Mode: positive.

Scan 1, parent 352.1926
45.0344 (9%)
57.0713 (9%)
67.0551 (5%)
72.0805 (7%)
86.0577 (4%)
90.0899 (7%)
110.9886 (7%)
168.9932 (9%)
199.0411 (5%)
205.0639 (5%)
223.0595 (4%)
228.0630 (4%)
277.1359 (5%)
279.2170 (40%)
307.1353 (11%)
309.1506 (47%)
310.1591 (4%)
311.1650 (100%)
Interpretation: Neutral losses: C2H7N to 307.1353. Small ions: 72.0805 C4H10N+. Candidate ion formulas, none certain: C19H30NO3S+ (56% of fragment height).

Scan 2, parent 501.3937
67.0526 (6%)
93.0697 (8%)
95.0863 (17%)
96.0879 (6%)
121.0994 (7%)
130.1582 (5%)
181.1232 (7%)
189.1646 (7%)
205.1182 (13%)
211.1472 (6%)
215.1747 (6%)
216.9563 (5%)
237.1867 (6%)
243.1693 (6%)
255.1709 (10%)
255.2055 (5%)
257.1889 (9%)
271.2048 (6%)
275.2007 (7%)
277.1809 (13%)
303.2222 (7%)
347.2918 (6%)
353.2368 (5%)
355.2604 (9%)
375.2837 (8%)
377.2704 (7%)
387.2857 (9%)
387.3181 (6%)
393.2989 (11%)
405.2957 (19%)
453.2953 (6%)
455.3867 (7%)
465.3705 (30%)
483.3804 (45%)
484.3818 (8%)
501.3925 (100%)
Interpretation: Tentative composition C32H53O4+.

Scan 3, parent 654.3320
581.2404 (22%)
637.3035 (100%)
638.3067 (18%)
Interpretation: Tentative composition C33H54NO8P2+. The call may need more than this one scan.
Candidates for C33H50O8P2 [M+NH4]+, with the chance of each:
- CC(C)(C)c1ccc(OP2(=O)OCC3(CO2)COP(=O)(Oc2ccc(C(C)(C)C)cc2C(C)(C)C)OC3)c(C(C)(C)C)c1 (0.30)
- something else (0.70)
Peak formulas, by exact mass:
- 581.2404 C29H43O8P2+ loss of C4H11N
- 637.3035 C33H51O8P2+ loss of NH3

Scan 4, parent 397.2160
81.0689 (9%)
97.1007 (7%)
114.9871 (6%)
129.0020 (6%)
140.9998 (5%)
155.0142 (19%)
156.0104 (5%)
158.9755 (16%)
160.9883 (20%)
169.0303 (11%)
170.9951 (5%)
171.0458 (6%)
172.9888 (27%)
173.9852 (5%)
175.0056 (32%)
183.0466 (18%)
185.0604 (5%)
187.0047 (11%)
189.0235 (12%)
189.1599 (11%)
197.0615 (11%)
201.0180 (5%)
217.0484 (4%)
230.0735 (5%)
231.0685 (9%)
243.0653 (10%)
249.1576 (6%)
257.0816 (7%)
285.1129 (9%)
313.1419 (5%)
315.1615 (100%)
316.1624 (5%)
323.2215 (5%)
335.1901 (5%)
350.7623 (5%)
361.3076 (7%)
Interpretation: Small ions: 97.1007 C7H13+, 81.0689 C6H9+.

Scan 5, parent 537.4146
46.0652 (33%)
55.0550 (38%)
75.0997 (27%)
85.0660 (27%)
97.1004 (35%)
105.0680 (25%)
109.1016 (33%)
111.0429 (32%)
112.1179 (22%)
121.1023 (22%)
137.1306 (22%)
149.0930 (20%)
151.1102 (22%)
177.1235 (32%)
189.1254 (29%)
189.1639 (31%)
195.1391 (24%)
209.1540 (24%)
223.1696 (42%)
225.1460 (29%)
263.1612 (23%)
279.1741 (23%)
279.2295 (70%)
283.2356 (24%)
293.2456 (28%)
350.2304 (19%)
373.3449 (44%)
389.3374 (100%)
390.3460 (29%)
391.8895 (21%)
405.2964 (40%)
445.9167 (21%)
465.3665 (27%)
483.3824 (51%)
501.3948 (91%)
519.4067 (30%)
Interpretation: Tentative composition C32H57O6+.
Peak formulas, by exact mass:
- 55.0550 C4H7+
- 97.1004 C7H13+
- 109.1016 C8H13+
- 111.0429 C6H7O2+
- 189.1639 C14H21+
- 209.1540 C13H21O2+
- 223.1696 C14H23O2+
- 279.1741 C20H23O+
- 279.2295 C18H31O2+
- 293.2456 C19H33O2+
- 373.3449 C26H45O+
- 390.3460 C26H46O2+•
- 405.2964 C25H41O4+
- 483.3824 C32H51O3+ loss of 3 H2O
- 501.3948 C32H53O4+ loss of 2 H2O

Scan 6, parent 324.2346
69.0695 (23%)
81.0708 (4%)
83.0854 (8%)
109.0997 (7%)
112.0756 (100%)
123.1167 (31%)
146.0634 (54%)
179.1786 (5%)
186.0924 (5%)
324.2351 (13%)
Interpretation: Tentative composition C19H34NOS+.
Peak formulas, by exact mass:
- 69.0695 C5H9+
- 83.0854 C6H11+
- 112.0756 C6H10NO+
- 123.1167 C9H15+
- 146.0634 C6H12NOS+
- 179.1786 C13H23+
- 324.2351 C19H34NOS+ (precursor)

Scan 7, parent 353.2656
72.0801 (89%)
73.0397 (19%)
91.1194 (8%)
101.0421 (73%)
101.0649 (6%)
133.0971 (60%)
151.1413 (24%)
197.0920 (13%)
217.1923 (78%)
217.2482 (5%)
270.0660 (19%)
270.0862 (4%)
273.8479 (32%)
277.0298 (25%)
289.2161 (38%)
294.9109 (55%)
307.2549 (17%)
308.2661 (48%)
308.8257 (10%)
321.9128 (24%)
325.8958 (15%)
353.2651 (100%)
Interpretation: Small ions: 73.0397 C2H5N2O+, 72.0801 C4H10N+.

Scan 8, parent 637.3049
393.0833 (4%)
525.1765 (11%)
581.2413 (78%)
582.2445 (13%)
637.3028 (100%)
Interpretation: Neutral losses: C4H8 to 581.2413. Candidate ion formulas, none certain: C33H49O10S+ (87% of fragment height).

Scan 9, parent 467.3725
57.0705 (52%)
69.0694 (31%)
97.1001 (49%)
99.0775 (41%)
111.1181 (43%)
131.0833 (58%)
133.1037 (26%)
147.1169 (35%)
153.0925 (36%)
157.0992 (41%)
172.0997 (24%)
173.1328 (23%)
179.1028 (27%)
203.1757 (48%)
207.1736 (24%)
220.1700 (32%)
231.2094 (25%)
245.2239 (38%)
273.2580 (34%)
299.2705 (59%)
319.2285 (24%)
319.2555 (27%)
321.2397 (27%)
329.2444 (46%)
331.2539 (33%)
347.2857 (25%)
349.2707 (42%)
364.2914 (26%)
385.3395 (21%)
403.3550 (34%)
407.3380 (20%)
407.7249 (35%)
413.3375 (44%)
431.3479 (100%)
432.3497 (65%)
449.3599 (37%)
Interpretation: Tentative composition C28H51O5+. Some main peaks are unassigned, so the spectrum may be mixed.

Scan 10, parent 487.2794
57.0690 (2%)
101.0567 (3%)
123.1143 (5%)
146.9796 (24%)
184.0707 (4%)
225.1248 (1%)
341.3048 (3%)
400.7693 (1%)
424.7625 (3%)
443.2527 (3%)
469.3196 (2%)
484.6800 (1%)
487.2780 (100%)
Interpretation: Tentative composition C23H45NaO7P+.

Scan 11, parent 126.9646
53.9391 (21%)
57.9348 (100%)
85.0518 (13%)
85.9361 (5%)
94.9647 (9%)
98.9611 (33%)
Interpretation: Reads as inorganic or metal-containing ion.

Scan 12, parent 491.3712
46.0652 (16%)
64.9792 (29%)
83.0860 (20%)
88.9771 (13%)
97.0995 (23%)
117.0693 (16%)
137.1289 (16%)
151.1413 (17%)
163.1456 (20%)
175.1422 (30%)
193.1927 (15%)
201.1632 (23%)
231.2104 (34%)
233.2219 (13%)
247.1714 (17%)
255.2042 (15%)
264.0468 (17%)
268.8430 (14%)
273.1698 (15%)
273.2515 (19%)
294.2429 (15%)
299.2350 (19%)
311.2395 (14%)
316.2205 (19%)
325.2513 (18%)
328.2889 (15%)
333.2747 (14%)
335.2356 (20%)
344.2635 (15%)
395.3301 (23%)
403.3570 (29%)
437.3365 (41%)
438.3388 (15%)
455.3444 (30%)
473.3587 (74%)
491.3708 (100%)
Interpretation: Tentative composition C30H51O5+.

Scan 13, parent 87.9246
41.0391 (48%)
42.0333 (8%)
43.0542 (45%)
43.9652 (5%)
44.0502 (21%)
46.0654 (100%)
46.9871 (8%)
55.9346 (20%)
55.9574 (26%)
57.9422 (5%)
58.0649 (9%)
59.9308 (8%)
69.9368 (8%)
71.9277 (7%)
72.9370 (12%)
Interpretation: No annotation.

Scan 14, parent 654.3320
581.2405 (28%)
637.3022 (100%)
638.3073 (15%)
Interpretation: Tentative composition C33H54NO8P2+. The call may need more than this one scan.
Candidates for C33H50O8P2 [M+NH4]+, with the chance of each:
- CC(C)(C)c1ccc(OP2(=O)OCC3(CO2)COP(=O)(Oc2ccc(C(C)(C)C)cc2C(C)(C)C)OC3)c(C(C)(C)C)c1 (0.30)
- something else (0.70)
Peak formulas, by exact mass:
- 581.2405 C29H43O8P2+ loss of C4H11N
- 637.3022 C33H51O8P2+ loss of NH3

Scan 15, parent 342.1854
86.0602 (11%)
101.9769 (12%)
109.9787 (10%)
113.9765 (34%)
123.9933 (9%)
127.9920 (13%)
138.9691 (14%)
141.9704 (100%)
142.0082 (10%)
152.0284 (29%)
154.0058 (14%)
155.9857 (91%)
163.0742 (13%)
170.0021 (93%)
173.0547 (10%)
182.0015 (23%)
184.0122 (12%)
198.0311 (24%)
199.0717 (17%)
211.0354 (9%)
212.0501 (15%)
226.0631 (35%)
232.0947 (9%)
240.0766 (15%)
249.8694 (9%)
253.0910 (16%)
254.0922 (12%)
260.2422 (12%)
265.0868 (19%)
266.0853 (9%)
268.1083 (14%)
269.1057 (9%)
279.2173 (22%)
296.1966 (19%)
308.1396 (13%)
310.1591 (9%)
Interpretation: Likely iron adduct ion: FeC18H33NNa+. This scan alone may not settle the call.

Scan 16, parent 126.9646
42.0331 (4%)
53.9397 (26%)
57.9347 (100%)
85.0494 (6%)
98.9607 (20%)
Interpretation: Reads as inorganic or metal-containing ion.

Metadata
Source: Homo sapiens
Mass spectrometer: 6545 Q-TOF LC/MS
Study: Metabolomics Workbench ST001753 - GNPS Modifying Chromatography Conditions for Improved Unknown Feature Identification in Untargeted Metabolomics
